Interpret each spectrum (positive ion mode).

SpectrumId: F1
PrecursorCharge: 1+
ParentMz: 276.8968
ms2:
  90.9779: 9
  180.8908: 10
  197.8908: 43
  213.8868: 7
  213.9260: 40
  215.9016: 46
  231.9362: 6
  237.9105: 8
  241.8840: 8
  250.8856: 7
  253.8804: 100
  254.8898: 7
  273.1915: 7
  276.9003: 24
Reads as inorganic or metal-containing ion. Confidence 0.80. Retention time: 0.6 min.

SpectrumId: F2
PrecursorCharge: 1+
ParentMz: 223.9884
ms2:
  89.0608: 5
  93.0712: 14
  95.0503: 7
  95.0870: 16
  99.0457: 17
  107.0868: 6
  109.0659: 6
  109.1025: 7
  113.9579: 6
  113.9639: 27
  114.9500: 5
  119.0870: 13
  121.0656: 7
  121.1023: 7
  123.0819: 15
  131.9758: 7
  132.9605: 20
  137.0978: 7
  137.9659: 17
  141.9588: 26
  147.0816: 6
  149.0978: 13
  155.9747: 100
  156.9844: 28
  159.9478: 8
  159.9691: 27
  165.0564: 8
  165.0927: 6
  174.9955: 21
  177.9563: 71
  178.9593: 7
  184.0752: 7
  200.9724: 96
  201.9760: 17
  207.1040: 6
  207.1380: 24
Reads as inorganic or metal-containing ion. Confidence 0.80. Retention time: 0.8 min.

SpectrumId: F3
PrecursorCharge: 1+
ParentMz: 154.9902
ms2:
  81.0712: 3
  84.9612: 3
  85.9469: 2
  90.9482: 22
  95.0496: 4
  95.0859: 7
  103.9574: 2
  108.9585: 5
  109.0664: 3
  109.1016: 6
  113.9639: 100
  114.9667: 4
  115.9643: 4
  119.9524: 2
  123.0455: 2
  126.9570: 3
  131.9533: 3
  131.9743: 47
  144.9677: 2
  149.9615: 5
Reads as inorganic or metal-containing ion. Confidence 0.80. Retention time: 0.8 min.

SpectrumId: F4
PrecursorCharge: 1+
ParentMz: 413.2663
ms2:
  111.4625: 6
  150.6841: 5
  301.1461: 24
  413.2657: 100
Ion formula C24H38NaO4+; adduct and structure open. A better scan would help confirm this. Retention time: 2.4 min.

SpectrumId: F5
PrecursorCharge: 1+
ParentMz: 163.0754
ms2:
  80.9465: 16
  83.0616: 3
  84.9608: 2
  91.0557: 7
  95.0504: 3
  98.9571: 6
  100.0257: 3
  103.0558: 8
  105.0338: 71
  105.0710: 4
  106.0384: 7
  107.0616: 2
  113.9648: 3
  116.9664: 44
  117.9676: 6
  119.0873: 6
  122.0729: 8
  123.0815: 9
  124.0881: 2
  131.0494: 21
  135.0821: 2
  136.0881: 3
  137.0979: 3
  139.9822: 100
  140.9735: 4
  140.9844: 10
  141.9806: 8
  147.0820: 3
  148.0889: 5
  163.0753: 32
Ion formula C10H11O2+; adduct and structure open. Much of the strong signal is not assigned to this ion. Retention time: 3.2 min.

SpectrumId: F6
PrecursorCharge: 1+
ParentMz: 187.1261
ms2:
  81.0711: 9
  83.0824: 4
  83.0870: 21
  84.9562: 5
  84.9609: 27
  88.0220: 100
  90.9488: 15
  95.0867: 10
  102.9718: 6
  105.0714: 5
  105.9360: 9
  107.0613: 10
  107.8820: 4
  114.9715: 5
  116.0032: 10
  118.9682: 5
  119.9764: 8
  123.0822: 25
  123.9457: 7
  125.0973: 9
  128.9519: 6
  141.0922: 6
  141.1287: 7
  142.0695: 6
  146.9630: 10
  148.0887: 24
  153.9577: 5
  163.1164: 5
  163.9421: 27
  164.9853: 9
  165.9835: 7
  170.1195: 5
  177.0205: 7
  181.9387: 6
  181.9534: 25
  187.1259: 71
Tentative composition C9H19N2S+. This spectrum alone may not be enough to confirm it. Retention time: 3.7 min.

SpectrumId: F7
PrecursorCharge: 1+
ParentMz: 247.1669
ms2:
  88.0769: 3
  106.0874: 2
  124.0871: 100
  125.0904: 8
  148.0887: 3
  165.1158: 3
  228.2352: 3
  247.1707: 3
Ion formula C12H19N6+; adduct and structure open. A better scan would help confirm this. Confidence 0.95. Retention time: 3.8 min.
Peak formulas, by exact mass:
  124.0871: C6H10N3+

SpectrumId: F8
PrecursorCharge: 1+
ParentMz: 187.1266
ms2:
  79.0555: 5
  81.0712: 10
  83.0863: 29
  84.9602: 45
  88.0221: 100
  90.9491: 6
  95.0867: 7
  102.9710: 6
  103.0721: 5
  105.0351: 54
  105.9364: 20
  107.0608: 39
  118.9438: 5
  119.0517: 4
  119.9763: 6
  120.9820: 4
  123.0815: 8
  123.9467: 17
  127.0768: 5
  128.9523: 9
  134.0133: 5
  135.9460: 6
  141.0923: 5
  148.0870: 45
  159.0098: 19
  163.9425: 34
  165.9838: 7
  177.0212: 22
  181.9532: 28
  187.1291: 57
Low-mass fragments fit 95.0867 C7H11+, 83.0863 C6H11+. Retention time: 4.5 min.

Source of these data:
Source given for the study: environmental samples
Instrument: Q Exactive
Preparation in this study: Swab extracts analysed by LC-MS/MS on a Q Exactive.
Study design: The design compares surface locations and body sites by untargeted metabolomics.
Area: passenger
Material: car surface swab
Data set: MS Human habitat Group 3
Accession: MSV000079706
